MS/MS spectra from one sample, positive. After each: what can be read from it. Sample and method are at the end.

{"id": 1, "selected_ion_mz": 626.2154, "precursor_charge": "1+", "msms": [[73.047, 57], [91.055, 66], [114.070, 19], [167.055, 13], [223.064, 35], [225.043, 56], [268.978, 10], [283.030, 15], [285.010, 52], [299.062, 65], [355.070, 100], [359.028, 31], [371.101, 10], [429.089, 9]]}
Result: Likely siloxane background ion. Elutes at 1377 s.

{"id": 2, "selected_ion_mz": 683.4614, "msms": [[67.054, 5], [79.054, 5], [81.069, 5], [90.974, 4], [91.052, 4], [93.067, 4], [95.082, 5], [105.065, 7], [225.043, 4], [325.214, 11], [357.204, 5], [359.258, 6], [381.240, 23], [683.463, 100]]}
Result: Small ions: 105.065 C3H9N2O2+, 81.069 C6H9+. No formula scored well. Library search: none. Elutes at 1376 s.

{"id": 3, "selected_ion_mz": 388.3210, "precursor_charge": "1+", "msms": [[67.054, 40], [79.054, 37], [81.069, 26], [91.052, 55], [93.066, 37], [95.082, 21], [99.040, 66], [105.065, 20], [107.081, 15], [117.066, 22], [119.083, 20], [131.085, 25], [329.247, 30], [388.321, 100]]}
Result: Small ions: 131.085 C10H11+, 107.081 C3H11N2O2+, 105.065 C3H9N2O2+, 81.069 C6H9+. No formula scored well. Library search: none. Elutes at 1370 s.

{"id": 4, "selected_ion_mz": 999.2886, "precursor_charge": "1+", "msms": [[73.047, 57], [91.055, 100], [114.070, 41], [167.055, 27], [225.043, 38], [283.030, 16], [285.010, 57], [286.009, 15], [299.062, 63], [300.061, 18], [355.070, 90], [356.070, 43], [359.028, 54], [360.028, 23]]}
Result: Likely siloxane background ion. Elutes at 1355 s.

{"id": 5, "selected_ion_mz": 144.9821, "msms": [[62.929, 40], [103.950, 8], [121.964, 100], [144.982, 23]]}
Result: Likely inorganic or metal-containing ion. Elutes at 1359 s.

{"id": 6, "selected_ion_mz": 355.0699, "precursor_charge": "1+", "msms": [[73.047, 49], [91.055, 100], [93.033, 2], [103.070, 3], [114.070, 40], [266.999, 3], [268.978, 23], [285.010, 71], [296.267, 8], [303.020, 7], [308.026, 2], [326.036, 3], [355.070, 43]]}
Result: Likely siloxane background ion. Elutes at 1346 s.

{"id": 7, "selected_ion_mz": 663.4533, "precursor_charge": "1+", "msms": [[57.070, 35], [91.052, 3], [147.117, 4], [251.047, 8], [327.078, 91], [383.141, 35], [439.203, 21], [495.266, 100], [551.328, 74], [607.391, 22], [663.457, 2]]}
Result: Tentative composition C42H64O4P+. The call may need more than this one scan. Elutes at 1363 s.

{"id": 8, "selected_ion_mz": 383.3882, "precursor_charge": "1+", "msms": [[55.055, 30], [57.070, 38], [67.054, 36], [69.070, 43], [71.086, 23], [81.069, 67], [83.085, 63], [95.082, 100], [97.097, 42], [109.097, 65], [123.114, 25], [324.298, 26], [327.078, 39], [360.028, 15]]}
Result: Tentative composition C25H51O2+. Another ion of the same compound would help confirm this. Elutes at 1354 s.

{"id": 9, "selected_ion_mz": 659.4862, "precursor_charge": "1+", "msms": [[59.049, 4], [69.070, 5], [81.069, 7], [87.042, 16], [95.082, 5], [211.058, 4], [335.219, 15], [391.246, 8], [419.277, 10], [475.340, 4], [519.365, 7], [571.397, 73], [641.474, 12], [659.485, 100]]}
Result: Small ions: 81.069 C6H9+. No formula scored well. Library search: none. Elutes at 1371 s.

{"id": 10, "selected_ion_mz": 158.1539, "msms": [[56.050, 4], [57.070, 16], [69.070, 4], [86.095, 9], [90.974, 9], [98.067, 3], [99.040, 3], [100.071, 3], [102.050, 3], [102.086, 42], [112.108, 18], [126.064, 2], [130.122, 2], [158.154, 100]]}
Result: Tentative composition C9H20NO+. The call may need more than this one scan. Elutes at 1364 s.

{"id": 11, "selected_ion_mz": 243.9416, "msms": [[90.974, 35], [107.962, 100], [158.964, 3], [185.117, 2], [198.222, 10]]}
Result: Likely inorganic or metal-containing ion. Elutes at 1355 s.

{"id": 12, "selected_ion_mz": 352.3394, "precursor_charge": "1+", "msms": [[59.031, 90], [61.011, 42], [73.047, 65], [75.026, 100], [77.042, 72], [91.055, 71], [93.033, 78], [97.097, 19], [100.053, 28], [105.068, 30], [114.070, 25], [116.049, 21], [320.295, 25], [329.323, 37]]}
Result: Small ions: 93.033 C6H5O+. No formula scored well. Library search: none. Elutes at 1367 s.

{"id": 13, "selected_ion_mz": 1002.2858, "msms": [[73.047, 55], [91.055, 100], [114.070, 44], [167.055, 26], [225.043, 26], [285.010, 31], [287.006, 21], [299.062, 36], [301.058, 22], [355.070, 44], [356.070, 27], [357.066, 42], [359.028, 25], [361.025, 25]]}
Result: Small ions: 167.055 C6H7N4O2+. No formula scored well. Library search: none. Elutes at 1354 s.

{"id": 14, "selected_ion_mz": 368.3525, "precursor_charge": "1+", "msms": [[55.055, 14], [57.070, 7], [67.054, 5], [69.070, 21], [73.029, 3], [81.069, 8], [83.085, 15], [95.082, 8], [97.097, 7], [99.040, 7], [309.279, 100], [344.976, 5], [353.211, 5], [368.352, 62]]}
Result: Small ions: 83.085 C6H11+, 81.069 C6H9+. No formula scored well. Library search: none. Elutes at 1371 s.

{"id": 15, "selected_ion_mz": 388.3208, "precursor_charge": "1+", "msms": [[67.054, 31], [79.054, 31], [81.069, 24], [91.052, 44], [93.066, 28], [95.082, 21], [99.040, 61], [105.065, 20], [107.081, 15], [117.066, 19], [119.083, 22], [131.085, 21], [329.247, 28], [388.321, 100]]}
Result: Small ions: 131.085 C10H11+, 107.081 C3H11N2O2+, 105.065 C3H9N2O2+, 81.069 C6H9+. No formula scored well. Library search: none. Elutes at 1344 s.

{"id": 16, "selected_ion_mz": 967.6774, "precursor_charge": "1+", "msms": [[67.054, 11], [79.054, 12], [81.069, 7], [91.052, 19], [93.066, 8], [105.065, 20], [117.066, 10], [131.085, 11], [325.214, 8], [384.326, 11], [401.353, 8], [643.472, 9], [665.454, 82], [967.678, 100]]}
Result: Small ions: 131.085 C10H11+, 105.065 C3H9N2O2+, 81.069 C6H9+. No formula scored well. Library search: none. Elutes at 1379 s.

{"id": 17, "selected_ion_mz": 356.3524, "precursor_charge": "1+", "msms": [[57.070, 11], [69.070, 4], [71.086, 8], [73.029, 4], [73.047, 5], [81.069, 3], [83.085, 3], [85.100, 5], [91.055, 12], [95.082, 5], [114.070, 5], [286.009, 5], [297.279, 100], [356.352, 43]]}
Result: Tentative composition C22H46NO2+. The call may need more than this one scan. Elutes at 1366 s.

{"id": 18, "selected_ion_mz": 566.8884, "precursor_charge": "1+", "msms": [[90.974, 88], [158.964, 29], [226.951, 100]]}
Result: Likely inorganic or metal-containing ion. Elutes at 1379 s.

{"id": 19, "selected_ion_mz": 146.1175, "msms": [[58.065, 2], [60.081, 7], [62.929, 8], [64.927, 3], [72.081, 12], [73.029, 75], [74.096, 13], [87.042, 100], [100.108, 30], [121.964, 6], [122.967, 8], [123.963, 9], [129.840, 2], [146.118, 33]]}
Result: Fragments: 74.096 C4H12N+, 73.029 C3H5O2+, 72.081 C4H10N+, 60.081 C3H10N+. Composition C7H16NO2+; not identified further. Elutes at 1372 s.

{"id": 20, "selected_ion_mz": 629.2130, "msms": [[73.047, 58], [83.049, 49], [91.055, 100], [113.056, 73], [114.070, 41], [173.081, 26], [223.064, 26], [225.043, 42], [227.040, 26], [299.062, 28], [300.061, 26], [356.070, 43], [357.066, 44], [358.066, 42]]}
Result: Small ions: 173.081 C9H9N4+, 83.049 C5H7O+. No formula scored well. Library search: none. Elutes at 1379 s.

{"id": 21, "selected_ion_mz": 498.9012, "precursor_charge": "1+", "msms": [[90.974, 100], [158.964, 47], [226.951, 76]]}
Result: Likely salt cluster ion: C7H3O10F6Na6+. Elutes at 1368 s.

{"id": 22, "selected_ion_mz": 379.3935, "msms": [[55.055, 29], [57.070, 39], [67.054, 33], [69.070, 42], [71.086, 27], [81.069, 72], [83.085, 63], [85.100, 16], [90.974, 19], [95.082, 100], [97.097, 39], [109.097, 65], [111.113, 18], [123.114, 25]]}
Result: Tentative composition C26H51O+. Another ion of the same compound would help confirm this. Elutes at 1380 s.

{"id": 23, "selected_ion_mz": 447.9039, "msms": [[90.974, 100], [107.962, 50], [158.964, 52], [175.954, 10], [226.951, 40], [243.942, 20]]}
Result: Likely inorganic or metal-containing ion. Elutes at 1361 s.

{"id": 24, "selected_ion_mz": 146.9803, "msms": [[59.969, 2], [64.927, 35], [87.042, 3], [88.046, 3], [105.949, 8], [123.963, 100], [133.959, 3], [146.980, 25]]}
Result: Likely magnesium adduct ion: MgC2H4N2O2Cl+. Elutes at 1359 s.

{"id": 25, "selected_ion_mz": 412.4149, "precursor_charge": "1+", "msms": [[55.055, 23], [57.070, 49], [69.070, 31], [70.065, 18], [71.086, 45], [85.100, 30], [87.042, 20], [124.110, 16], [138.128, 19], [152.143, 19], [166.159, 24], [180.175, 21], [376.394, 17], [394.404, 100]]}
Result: Tentative composition C26H54NO2+. A better scan would help confirm this. Elutes at 1361 s.

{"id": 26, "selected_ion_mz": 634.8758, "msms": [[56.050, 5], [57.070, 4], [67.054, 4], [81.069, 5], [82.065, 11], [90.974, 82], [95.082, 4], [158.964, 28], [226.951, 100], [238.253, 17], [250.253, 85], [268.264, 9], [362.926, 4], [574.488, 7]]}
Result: Likely inorganic or metal-containing ion. A better scan would help confirm this. Elutes at 1375 s.

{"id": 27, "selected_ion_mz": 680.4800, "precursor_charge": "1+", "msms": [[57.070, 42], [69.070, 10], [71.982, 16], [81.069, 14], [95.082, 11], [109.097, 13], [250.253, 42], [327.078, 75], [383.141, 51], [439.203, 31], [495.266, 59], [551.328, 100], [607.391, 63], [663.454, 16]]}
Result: Tentative composition C42H67NO4P+. Another ion of the same compound would help confirm this. Elutes at 1363 s.

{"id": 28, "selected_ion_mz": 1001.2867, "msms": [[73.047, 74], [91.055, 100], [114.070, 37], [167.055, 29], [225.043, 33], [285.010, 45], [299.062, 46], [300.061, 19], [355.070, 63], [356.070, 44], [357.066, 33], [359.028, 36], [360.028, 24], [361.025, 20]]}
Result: Small ions: 167.055 C6H7N4O2+. No formula scored well. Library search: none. Elutes at 1349 s.

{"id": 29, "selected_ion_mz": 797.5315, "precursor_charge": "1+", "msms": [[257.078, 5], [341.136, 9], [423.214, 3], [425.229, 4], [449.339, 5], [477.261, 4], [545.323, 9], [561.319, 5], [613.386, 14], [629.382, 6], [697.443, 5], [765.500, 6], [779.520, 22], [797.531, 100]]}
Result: Mass differences fit CH4O to 765.500. No formula scored well. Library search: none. Elutes at 1365 s.

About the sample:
Sample origin: Caenorhabditis elegans
Instrument: Q Exactive HF
Preparation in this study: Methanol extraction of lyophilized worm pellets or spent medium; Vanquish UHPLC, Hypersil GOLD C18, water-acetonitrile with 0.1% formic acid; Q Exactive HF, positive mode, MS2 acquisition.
This injection: material: worm body (endo-metabolome); method: positive ion mode; genotype: cest-33 mutant
Project: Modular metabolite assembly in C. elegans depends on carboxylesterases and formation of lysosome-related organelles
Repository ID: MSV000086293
